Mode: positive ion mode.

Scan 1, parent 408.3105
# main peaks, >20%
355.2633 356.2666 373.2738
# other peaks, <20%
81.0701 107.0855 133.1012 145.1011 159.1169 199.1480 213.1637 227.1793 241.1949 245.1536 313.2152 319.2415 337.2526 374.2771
Tentatively 7alpha-hydroxy-3-oxo-5beta-cholan-24-oate, CC(CCC(=O)O)C1CCC2C3C(O)CC4CC(=O)CCC4(C)C3CCC12C or a related isomer (C24H38O4, [M+NH4]+). (p = 0.69). RT = 221 s.
Peak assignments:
  81.0701 C6H9+
  107.0855 C8H11+
  145.1011 C11H13+
  159.1169 C12H15+
  199.1480 C15H19+
  213.1637 C16H21+
  313.2152 C21H29O2+ (C3H13NO2 lost)
  319.2415 C24H31+ (H11NO4 lost)
  337.2526 C24H33O+ (H9NO3 lost)
  355.2633 C24H35O2+ (2 H2O + NH3 lost)
  373.2738 C24H37O3+ (H2O + NH3 lost)
Possible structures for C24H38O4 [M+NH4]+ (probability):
  Apocholic acid, CC(CCC(=O)O)C1CCC2=C3CCC4CC(O)CCC4(C)C3CC(O)C21C: 0.30
  7alpha-hydroxy-3-oxo-5beta-cholan-24-oate, CC(CCC(=O)O)C1CCC2C3C(O)CC4CC(=O)CCC4(C)C3CCC12C: 0.12
  other: 0.58

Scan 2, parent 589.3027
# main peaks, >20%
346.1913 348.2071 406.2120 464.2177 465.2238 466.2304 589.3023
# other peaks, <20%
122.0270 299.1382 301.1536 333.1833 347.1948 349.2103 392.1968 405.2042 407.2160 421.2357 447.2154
Likely formula C33H40N4O6 ([M+H]+, ion C33H41N4O6+). (p = 0.83). RT = 225 s.
Peak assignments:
  299.1382 C17H19N2O3+
  301.1536 C17H21N2O3+
  346.1913 C22H24N3O+
  348.2071 C22H26N3O+
  392.1968 C23H26N3O3+
  406.2120 C24H28N3O3+
  447.2154 C28H31O5+
  464.2177 C26H30N3O5+
  465.2238 C26H31N3O5+•
  466.2304 C26H32N3O5+
  589.3023 precursor
Possible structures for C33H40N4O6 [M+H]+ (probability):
  CC=C1C(=CC2=NC(=Cc3[nH]c(CC4NC(=O)C(CC)=C4C)c(C)c3CCC(=O)O)C(CCC(=O)O)=C2C)NC(=O)C1C (in silico): 0.10
  other: 0.90

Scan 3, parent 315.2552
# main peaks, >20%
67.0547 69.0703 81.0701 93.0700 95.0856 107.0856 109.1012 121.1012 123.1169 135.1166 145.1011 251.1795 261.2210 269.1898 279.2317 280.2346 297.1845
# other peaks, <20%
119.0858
Tentatively the lipid FA 18:1;O2 (C18H34O4, [M+H]+). (p = 0.53). RT = 227 s.
Peak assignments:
  67.0547 C5H7+
  69.0703 C5H9+
  81.0701 C6H9+
  93.0700 C7H9+
  95.0856 C7H11+
  107.0856 C8H11+
  109.1012 C8H13+
  119.0858 C9H11+
  123.1169 C9H15+
  135.1166 C10H15+
  145.1011 C11H13+
  261.2210 C18H29O+ (3 H2O lost)
  279.2317 C18H31O2+ (2 H2O lost)

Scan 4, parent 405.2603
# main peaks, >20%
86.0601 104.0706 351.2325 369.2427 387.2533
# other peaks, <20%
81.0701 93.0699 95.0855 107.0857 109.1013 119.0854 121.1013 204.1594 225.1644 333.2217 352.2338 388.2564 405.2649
Ion formula probably C24H37O5+. A better scan would help confirm this. Some main peaks are unassigned, so the spectrum may be mixed. RT = 227 s

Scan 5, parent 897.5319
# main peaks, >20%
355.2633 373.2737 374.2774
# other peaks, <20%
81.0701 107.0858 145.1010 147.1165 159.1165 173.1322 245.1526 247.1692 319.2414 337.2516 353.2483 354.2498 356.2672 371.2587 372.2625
Fragments with one fitting formula: 159.1165 C12H15+, 147.1165 C11H15+, 145.1010 C11H13+, 107.0858 C8H11+, 81.0701 C6H9+. RT = 228 s

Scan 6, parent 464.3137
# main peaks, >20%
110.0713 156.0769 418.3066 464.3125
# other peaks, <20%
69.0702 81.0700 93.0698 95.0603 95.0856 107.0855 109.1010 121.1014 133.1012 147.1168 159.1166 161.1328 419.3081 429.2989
Losses from the precursor: CH2O2 to 418.3066. Fragments with one fitting formula: 161.1328 C12H17+, 159.1166 C12H15+, 147.1168 C11H15+, 109.1010 C8H13+, 107.0855 C8H11+, 95.0856 C7H11+, 95.0603 C5H7N2+, 93.0698 C7H9+, 81.0700 C6H9+, 69.0702 C5H9+. Candidate ion formulas, none certain: C25H42N3O5+ (score 0.17, explains 88%). RT = 228 s

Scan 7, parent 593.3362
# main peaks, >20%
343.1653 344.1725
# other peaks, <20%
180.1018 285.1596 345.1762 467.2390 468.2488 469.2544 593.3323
Likely formula C33H44N4O6 ([M+H]+, ion C33H45N4O6+). (p = 0.74). RT = 228 s.
Peak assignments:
  180.1018 C10H14NO2+
  285.1596 C17H21N2O2+
  343.1653 C19H23N2O4+
  344.1725 C19H24N2O4+•
  468.2488 C26H34N3O5+
  593.3323 precursor
Possible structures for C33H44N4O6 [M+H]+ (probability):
  CCC1=C(C)C(Cc2[nH]c(C=C3N=C(CC4NC(=O)C(C)C4CC)C(C)=C3CCC(=O)O)c(CCC(=O)O)c2C)NC1=O (in silico): 0.16
  other: 0.84

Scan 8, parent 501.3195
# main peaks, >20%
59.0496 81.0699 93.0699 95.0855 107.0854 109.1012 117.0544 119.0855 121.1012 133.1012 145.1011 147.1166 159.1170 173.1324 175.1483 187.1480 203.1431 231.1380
Fragments with one fitting formula: 173.1324 C13H17+, 159.1170 C12H15+, 147.1166 C11H15+, 145.1011 C11H13+, 119.0855 C9H11+, 117.0544 C5H9O3+, 109.1012 C8H13+, 107.0854 C8H11+, 95.0855 C7H11+, 93.0699 C7H9+, 81.0699 C6H9+, 59.0496 C3H7O+. RT = 229 s

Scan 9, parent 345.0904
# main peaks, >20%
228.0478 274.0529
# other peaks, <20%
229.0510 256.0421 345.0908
Ion formula probably C17H17N2O4S+. A better scan would help confirm this. (p = 0.72). RT = 230 s.
Peak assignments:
  228.0478 C13H10NOS+
  256.0421 C14H10NO2S+ (C3H7NO2 lost)
  274.0529 C14H12NO3S+ (C3H5NO lost)
  345.0908 precursor

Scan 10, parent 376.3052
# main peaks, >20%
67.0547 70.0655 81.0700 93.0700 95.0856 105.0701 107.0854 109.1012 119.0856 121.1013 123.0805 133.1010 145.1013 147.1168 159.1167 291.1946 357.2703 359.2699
Ion formula probably C20H42NO5+. A better scan would help confirm this. (p = 0.74). RT = 230 s.
Peak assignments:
  67.0547 C5H7+
  70.0655 C4H8N+
  81.0700 C6H9+
  93.0700 C7H9+
  95.0856 C7H11+
  105.0701 C8H9+
  107.0854 C8H11+
  109.1012 C8H13+
  119.0856 C9H11+
  123.0805 C8H11O+
  145.1013 C11H13+
  147.1168 C11H15+
  159.1167 C12H15+

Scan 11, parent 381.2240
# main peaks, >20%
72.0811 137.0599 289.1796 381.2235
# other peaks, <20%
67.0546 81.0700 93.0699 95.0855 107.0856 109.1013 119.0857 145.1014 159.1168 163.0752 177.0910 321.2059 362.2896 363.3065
Ion formula probably C19H34NaO6+. Another ion of the same compound would help confirm this. (p = 0.84). RT = 231 s.
Peak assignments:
  67.0546 C5H7+
  81.0700 C6H9+
  93.0699 C7H9+
  95.0855 C7H11+
  107.0856 C8H11+
  109.1013 C8H13+
  119.0857 C9H11+
  137.0599 C8H9O2+
  145.1014 C11H13+
  159.1168 C12H15+
  163.0752 C10H11O2+
  177.0910 C11H13O2+
  289.1796 C18H25O3+ (CH9NaO3 lost)
  321.2059 C19H29O4+ (H5NaO2 lost)
  381.2235 precursor

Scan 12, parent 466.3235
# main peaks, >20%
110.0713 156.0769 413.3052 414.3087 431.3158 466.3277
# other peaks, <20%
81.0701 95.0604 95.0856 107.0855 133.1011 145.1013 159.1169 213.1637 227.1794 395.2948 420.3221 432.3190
Ion formula probably C25H44N3O5+. (p = 0.53). RT = 232 s.
Peak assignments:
  81.0701 C6H9+
  95.0604 C5H7N2+
  95.0856 C7H11+
  107.0855 C8H11+
  110.0713 C5H8N3+
  145.1013 C11H13+
  156.0769 C6H10N3O2+
  159.1169 C12H15+
  213.1637 C16H21+
  227.1794 C17H23+
  413.3052 C25H39N3O2+•
  420.3221 C24H42N3O3+ (CH2O2 lost)
  431.3158 C25H41N3O3+•
  466.3277 precursor
Possible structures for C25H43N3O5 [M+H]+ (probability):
  O=C(O)CCCCCCCCCCCCCCCCCC(=O)NC(Cc1cnc[nH]1)C(=O)O (in silico): 0.10
  other: 0.90

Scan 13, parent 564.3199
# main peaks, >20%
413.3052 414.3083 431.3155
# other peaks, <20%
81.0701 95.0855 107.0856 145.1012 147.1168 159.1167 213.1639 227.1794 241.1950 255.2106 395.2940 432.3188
Likely formula C27H46O9S ([M+NH4]+, ion C27H50NO9S+). RT = 232 s

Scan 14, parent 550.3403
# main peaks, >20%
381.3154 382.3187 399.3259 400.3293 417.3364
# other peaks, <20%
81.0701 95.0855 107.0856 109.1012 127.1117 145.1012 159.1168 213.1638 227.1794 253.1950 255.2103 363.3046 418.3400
The ion is C27H52NO8S+. RT = 232 s

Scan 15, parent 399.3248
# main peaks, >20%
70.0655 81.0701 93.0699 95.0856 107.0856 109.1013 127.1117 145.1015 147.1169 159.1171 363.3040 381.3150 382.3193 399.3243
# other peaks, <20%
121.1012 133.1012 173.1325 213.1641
Losses from the precursor: H2O to 381.3150, 2 H2O to 363.3040. Fragments with one fitting formula: 173.1325 C13H17+, 159.1171 C12H15+, 147.1169 C11H15+, 145.1015 C11H13+, 109.1013 C8H13+, 107.0856 C8H11+, 95.0856 C7H11+, 93.0699 C7H9+, 81.0701 C6H9+, 70.0655 C4H8N+. Often a marker: 70.0655 (proline immonium); isomers are possible. RT = 233 s

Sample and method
Organism: Mus musculus
Mass spectrometer: Q Exactive
Preparation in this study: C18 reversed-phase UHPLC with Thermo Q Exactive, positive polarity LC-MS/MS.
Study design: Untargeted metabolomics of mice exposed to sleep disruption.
Strain: C57BL/6N
Method: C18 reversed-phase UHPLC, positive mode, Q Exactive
Treatment: sleep disruption (group not specified)
Study: ONR MouseStudy
Tags: Sleep disruption
MassIVE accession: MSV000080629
